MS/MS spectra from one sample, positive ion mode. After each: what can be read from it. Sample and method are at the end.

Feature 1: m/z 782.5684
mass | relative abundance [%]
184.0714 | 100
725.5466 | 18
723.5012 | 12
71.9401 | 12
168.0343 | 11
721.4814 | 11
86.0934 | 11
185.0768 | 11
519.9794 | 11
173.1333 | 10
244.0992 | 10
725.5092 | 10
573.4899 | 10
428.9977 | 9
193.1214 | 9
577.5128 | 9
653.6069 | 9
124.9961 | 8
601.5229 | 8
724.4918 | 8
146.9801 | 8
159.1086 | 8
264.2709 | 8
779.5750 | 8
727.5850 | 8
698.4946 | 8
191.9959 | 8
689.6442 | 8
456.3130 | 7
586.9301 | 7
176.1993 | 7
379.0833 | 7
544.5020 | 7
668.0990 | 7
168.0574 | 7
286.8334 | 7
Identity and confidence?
Likely the lipid PC 36:4 (C44H80NO8P, [M+H]+). Confidence 0.74. Observed at 8.5 min.
Peak formulas, by exact mass: m/z 725.5466 C42H78O7P+ (C2H3NO lost); m/z 725.5092 C41H74O8P+ (C3H7N lost); m/z 724.4918 C40H71NO8P+ (C4H10 lost); m/z 653.6069 C41H81O5+; m/z 573.4899 C37H65O4+; m/z 193.1214 C12H17O2+; m/z 173.1333 C13H17+

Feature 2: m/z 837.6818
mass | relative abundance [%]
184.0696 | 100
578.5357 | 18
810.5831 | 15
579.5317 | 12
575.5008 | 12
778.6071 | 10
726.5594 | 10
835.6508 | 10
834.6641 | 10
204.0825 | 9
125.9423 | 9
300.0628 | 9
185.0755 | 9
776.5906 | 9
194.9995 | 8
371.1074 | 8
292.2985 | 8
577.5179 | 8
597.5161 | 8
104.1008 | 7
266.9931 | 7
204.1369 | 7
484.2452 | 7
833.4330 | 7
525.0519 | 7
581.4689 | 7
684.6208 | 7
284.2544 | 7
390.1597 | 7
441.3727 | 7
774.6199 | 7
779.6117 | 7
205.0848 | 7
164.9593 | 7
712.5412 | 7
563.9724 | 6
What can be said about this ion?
Tentative composition C49H94N2O6P+. A better scan would help confirm this. Observed at 8.7 min.

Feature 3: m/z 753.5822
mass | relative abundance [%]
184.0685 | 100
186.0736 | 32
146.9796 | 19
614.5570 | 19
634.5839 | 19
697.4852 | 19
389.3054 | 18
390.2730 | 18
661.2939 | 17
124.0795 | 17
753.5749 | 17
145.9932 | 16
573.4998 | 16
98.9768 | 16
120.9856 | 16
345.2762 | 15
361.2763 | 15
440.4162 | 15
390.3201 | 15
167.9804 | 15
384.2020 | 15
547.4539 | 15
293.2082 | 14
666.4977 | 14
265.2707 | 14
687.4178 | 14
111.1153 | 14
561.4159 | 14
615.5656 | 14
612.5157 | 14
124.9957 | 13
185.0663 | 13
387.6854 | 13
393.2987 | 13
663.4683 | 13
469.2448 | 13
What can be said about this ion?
Tentative composition C41H83N2NaO6P+. Another ion of the same compound would help confirm this. Observed at 8.7 min.

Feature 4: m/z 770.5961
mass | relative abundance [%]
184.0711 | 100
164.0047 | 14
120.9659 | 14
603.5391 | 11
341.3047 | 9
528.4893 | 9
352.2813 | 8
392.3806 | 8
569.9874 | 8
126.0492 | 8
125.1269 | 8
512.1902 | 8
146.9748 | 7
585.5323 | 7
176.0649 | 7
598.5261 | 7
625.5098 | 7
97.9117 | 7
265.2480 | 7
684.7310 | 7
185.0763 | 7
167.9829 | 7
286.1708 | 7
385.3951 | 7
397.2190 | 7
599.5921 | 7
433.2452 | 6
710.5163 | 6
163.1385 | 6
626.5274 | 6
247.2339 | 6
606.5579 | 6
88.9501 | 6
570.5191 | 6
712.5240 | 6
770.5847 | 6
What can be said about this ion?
Tentative composition C42H86NNaO7P+. Another ion of the same compound would help confirm this. Confidence 0.83. Observed at 8.8 min.
Peak formulas, by exact mass: m/z 712.5240 C38H76NNaO7P+ (C4H10 lost); m/z 341.3047 C21H41O3+; m/z 265.2480 C16H34NaO+

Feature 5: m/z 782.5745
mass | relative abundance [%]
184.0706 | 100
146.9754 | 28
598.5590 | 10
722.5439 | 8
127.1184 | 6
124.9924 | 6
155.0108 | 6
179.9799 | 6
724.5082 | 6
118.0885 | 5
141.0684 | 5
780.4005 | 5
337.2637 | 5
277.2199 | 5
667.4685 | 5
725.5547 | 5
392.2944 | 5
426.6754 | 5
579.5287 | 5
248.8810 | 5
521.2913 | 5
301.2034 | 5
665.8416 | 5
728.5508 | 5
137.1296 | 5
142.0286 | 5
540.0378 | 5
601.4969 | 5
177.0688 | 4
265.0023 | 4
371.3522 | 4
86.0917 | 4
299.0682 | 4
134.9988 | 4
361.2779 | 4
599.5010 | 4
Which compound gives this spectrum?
Tentative composition C44H81NO8P+. A better scan would help confirm this. Observed at 8.8 min.

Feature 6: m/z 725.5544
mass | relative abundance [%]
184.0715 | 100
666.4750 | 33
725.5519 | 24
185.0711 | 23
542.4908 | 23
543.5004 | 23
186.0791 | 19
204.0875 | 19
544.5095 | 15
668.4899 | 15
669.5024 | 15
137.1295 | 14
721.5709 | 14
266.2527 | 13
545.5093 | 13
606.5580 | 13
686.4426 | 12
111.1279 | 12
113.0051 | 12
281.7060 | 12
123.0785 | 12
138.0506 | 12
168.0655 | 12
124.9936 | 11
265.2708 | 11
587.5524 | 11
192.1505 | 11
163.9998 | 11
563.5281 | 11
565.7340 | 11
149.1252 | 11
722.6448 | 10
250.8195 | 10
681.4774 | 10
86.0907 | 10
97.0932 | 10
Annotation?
Tentative composition C41H78N2O6P+. A better scan would help confirm this. Observed at 8.9 min.

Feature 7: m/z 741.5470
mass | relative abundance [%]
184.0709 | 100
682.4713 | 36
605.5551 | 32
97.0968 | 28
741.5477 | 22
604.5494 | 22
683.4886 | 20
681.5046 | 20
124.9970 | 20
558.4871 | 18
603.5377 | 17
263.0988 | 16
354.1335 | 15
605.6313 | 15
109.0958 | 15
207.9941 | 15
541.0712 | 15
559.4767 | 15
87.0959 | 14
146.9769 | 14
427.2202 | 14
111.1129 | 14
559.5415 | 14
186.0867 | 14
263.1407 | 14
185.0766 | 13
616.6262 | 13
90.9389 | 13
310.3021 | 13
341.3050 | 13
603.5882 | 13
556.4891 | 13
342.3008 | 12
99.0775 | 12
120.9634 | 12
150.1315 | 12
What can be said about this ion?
Tentative composition C39H79N2NaO7P+. A better scan would help confirm this. Confidence 0.72. Observed at 9.0 min.
Peak formulas, by exact mass: m/z 741.5477 C39H79N2NaO7P+ (precursor); m/z 682.4713 C36H70NNaO7P+ (C3H9N lost); m/z 559.4767 C33H64N2NaO3+; m/z 427.2202 C20H37NaO6P+; m/z 342.3008 C20H40NO3+; m/z 124.9970 C4HN2O3+

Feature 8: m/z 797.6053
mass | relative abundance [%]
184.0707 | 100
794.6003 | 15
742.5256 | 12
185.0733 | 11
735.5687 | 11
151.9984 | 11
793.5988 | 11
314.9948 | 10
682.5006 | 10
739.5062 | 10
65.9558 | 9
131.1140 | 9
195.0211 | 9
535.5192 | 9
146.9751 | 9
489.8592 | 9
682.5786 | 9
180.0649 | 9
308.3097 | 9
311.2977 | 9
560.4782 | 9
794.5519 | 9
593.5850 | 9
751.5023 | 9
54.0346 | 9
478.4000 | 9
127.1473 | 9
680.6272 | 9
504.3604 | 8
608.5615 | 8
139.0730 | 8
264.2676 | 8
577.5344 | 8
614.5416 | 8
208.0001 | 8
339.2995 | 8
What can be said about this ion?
No formula scored well. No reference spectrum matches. Observed at 9.1 min.

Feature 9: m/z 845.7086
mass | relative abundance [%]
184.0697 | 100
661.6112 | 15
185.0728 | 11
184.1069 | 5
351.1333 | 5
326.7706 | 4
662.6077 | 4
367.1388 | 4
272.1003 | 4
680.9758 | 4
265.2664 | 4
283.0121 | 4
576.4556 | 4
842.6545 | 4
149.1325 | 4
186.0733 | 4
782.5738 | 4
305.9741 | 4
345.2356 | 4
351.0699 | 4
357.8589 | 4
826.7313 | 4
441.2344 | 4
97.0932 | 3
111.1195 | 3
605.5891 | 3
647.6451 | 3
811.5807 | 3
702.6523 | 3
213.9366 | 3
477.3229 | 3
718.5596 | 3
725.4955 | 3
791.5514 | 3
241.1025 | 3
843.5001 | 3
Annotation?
Tentative composition C48H98N2O7P+. Observed at 9.2 min.

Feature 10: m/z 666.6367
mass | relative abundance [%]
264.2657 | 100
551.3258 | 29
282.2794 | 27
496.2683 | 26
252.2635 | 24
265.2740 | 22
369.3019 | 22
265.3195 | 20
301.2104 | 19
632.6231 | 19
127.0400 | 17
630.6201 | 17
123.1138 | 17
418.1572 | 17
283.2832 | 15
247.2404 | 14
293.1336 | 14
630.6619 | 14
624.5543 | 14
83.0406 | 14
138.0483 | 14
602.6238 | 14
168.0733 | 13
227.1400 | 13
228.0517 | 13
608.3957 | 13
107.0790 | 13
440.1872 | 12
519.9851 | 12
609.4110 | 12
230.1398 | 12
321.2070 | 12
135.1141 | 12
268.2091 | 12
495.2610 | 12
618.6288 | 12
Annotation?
Tentatively the lipid Cer 42:1;O3 (C42H83NO4, [M+H]+). Much of the strong signal is not assigned to this ion. Observed at 9.2 min.

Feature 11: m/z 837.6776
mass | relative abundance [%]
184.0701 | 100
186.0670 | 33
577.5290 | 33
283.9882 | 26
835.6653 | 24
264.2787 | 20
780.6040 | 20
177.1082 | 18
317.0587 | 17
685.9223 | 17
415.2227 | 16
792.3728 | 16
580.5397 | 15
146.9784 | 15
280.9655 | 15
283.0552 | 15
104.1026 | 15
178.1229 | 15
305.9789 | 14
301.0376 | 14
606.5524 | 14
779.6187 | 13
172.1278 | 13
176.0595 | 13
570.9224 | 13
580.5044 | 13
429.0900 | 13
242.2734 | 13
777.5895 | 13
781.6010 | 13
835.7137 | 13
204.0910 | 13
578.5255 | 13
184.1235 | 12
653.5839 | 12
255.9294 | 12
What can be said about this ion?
Tentative composition C49H94N2O6P+. A better scan would help confirm this. Observed at 9.3 min.

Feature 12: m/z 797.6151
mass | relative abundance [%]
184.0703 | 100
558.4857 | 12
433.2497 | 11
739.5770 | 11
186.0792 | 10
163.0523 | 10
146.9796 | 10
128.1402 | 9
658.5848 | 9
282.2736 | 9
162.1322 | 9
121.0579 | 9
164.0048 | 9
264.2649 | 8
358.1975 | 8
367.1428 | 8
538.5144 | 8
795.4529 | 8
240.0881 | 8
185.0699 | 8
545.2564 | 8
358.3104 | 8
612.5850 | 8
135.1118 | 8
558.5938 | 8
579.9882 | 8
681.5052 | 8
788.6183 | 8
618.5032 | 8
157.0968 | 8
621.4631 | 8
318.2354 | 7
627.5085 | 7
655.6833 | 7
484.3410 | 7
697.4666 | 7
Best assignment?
Tentative composition C45H86N2O7P+. Observed at 9.3 min.

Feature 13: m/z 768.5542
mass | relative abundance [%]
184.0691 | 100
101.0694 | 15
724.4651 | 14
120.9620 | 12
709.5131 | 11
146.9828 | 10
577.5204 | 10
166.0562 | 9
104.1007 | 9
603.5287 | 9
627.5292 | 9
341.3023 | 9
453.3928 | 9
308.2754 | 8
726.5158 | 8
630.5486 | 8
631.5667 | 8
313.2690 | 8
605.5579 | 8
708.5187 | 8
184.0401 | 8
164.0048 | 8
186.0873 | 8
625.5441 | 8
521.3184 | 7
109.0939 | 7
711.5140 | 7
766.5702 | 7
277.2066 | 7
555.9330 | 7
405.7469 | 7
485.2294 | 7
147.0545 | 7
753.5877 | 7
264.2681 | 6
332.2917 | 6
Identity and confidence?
Tentative composition C43H79NO8P+. Observed at 9.5 min.

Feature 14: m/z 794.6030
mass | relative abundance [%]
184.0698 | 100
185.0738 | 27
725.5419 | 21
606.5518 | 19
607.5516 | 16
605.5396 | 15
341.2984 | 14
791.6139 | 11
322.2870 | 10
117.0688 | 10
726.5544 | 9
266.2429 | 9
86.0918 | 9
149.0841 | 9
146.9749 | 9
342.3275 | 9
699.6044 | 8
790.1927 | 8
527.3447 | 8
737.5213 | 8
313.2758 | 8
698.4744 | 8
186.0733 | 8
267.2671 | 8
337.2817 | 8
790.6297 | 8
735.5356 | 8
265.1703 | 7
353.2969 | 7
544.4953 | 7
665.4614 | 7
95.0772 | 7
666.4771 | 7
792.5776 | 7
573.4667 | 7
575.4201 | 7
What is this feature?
Tentative composition C46H85NO7P+. Observed at 9.7 min.

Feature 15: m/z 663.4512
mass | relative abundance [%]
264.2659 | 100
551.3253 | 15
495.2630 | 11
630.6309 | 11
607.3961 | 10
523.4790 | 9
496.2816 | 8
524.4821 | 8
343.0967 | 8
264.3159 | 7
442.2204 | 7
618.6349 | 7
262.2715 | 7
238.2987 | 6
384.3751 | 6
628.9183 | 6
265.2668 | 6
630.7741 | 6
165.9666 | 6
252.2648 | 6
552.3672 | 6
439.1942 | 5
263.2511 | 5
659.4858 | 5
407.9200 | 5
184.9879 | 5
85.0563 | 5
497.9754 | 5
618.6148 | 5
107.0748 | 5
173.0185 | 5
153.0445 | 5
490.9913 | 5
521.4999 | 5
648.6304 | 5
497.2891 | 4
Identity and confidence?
Tentative composition C42H64O4P+. Another ion of the same compound would help confirm this. Much of the strong signal is not assigned to this ion. Observed at 9.7 min.

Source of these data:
Mass spectrometer: maXis
Study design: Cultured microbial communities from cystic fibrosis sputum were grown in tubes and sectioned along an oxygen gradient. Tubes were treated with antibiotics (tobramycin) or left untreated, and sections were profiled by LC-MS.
Sample: run type: blank
Title: 3D WinCF Tubes
Repository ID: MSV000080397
